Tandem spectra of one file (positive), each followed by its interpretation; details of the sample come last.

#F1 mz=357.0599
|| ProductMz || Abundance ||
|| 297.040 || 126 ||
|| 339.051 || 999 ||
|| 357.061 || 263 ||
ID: Ion formula C18H13O8+; adduct and structure open. A better scan would help confirm this. RT 346 s.

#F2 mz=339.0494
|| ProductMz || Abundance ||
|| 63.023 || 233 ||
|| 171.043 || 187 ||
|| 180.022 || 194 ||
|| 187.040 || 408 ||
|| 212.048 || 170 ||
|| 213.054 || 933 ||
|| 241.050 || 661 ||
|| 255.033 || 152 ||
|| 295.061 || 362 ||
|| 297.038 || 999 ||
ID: Ion formula C18H11O7+; adduct and structure open. Possibly formed in the source. RT 349 s.

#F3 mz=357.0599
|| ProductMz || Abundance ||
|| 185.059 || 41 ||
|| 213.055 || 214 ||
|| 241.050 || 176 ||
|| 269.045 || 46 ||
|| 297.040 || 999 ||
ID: C18H13O8+; most likely C18H12O8 as [M+H]+. No structure assigned. RT 347 s.

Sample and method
Organism: Aspergillus section Flavi
Mass spectrometer: Agilent Quadrupole Time-of-Flight LC/MS
Preparation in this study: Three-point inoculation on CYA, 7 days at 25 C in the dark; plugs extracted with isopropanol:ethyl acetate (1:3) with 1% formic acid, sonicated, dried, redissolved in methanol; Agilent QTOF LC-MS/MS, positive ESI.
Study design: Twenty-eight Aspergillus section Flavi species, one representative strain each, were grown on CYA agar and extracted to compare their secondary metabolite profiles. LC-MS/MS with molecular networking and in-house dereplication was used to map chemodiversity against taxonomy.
Time: 7 days
Extract: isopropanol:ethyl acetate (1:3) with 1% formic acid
Material: agar culture plugs
Medium: Czapek yeast agar (CYA)
Title: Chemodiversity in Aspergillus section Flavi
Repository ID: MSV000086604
